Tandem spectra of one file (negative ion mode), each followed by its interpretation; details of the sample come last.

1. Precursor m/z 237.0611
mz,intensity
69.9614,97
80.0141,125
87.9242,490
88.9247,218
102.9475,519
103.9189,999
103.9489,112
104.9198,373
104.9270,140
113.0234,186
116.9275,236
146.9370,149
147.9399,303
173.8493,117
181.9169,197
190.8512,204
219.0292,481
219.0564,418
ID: Likely inorganic or metal-containing ion. The spectrum may be mixed. RT 2.4 min. Energy setting: 40.

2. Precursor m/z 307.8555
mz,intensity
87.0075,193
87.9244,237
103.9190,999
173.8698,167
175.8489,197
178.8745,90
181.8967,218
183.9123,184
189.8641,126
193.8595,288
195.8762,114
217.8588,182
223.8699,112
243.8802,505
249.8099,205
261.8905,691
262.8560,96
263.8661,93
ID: Likely inorganic or metal-containing ion. RT 2.4 min. Energy setting: 40.

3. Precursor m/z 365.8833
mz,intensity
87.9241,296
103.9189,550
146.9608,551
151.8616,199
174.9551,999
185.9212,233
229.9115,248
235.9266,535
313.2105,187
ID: Likely inorganic or metal-containing ion. RT 2.4 min. Energy setting: 40.

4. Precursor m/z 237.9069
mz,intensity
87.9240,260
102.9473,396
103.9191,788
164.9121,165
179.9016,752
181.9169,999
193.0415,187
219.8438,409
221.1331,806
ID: Likely inorganic or metal-containing ion. The spectrum may be mixed. RT 2.4 min. Energy setting: 40.

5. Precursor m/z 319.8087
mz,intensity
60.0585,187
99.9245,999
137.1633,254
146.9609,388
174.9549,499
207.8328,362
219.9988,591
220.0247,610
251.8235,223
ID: Likely inorganic or metal-containing ion. RT 2.4 min. Energy setting: 40.

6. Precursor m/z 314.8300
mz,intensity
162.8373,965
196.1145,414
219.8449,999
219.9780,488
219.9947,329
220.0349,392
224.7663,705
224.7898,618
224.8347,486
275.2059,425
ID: Likely inorganic or metal-containing ion. The spectrum may be mixed. RT 2.4 min. Energy setting: 40.

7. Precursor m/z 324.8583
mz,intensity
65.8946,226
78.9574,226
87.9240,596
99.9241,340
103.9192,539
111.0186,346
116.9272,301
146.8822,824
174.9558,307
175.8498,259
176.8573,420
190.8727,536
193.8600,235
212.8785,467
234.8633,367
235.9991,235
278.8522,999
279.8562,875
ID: Likely inorganic or metal-containing ion. RT 2.4 min. Energy setting: 40.

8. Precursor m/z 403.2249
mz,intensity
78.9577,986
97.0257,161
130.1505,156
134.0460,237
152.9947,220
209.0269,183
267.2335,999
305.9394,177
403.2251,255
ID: Ion formula probably C20H36O6P-. This scan alone may not settle the call. The spectrum may be mixed. RT 2.4 min. Energy setting: 40.
Chance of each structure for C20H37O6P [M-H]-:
CCCCCCC1CC1CCCCCCCC(=O)OCC1COP(=O)(O)O1, p=16%
CCCCCCCC=CCCCCCCCC(=O)OCC1COP(=O)(O)O1 (in silico), p=5%
something else, p=79%
Peak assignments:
78.9577 O3P-
152.9947 C3H6O5P-
267.2335 C17H31O2-
403.2251 C20H36O6P- precursor

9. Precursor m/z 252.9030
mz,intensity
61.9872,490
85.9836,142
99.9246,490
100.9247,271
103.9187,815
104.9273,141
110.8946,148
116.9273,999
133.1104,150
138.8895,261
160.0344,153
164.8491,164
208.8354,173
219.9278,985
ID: Likely inorganic or metal-containing ion. The spectrum may be mixed. RT 2.4 min. Energy setting: 40.

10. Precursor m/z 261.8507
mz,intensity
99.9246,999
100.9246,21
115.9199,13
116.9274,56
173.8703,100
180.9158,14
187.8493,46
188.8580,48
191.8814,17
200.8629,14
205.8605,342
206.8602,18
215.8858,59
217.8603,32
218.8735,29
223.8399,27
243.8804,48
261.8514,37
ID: Likely inorganic or metal-containing ion. RT 2.4 min. Energy setting: 40.

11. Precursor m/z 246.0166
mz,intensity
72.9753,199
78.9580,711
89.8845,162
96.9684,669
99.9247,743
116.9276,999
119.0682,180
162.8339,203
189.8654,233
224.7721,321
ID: The ion is C8H9NO6P-. Much of the strong signal is not assigned to this ion. RT 2.4 min. Energy setting: 40.

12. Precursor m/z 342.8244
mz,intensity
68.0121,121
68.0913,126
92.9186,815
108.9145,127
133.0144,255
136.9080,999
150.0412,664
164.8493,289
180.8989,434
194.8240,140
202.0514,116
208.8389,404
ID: Likely inorganic or metal-containing ion. RT 2.4 min. Energy setting: 40.

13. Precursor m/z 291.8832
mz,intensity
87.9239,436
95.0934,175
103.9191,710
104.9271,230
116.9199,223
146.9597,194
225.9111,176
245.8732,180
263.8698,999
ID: Likely inorganic or metal-containing ion. RT 2.4 min. Energy setting: 40.

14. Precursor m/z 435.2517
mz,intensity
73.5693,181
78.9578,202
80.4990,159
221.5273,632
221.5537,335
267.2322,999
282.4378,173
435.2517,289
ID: Ion formula probably C21H40O7P-. This scan alone may not settle the call. RT 2.4 min. Energy setting: 40.

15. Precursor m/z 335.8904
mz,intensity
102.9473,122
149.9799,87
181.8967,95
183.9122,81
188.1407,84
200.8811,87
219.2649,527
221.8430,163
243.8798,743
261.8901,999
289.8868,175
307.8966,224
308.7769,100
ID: Likely inorganic or metal-containing ion. RT 2.5 min. Energy setting: 40.

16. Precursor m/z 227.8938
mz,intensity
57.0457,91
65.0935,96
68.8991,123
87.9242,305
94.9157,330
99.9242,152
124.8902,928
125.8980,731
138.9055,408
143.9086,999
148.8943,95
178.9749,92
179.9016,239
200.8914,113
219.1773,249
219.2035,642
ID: Likely inorganic or metal-containing ion. RT 2.5 min. Energy setting: 40.

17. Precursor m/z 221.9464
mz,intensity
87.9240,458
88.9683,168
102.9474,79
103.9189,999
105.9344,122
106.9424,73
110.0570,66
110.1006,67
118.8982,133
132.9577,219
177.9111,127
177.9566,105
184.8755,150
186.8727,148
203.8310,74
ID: Likely inorganic or metal-containing ion. RT 2.5 min. Energy setting: 40.

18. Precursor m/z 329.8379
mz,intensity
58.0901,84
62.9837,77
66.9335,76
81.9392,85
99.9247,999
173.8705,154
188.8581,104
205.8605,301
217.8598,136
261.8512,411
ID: Likely inorganic or metal-containing ion. RT 2.5 min. Energy setting: 40.

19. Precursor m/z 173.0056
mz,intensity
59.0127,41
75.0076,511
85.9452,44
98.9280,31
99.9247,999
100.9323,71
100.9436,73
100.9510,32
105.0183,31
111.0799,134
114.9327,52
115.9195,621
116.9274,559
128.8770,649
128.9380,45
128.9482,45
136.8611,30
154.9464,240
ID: Likely inorganic or metal-containing ion. The spectrum may be mixed. RT 2.5 min. Energy setting: 40.

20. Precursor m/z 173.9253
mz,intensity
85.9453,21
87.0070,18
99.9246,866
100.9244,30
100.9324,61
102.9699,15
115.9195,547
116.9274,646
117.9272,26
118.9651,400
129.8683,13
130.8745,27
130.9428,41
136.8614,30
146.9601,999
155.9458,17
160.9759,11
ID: Likely inorganic or metal-containing ion. RT 2.5 min. Energy setting: 40.

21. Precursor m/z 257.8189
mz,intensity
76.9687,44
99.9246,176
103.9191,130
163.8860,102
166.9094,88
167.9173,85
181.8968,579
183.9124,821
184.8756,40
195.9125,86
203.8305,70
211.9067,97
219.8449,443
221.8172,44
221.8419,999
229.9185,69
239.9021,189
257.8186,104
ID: Likely inorganic or metal-containing ion. The spectrum may be mixed. RT 2.5 min. Energy setting: 40.

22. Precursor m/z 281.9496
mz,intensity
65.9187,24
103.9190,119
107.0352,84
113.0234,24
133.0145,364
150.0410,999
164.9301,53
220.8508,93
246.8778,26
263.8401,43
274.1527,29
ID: Likely inorganic or metal-containing ion. This scan alone may not settle the call. The spectrum may be mixed. RT 2.5 min. Energy setting: 40.

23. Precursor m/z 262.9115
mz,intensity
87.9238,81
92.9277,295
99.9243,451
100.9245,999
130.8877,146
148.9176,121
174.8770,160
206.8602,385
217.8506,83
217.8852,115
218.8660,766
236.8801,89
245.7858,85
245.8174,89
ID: Likely inorganic or metal-containing ion. The spectrum may be mixed. RT 2.5 min. Energy setting: 40.

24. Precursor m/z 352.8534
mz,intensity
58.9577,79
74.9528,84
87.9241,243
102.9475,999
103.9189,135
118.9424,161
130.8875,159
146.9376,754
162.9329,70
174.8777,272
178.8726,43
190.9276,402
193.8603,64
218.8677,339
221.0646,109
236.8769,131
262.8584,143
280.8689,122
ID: Likely inorganic or metal-containing ion. RT 2.5 min. Energy setting: 40.

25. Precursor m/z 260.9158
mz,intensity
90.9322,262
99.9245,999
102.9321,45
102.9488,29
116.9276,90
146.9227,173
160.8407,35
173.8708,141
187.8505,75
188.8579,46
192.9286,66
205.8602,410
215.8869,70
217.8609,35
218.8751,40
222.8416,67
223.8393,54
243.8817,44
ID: Likely inorganic or metal-containing ion. RT 2.5 min. Energy setting: 40.

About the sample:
Source: Edwardsiella tarda
Acquired on: Agilent 6470A
Material: Bacterial cells
Time: 5 h
Strain: ATCC 15947
Medium: M9 minimal medium
Treatment: exogenous L-arginine
Run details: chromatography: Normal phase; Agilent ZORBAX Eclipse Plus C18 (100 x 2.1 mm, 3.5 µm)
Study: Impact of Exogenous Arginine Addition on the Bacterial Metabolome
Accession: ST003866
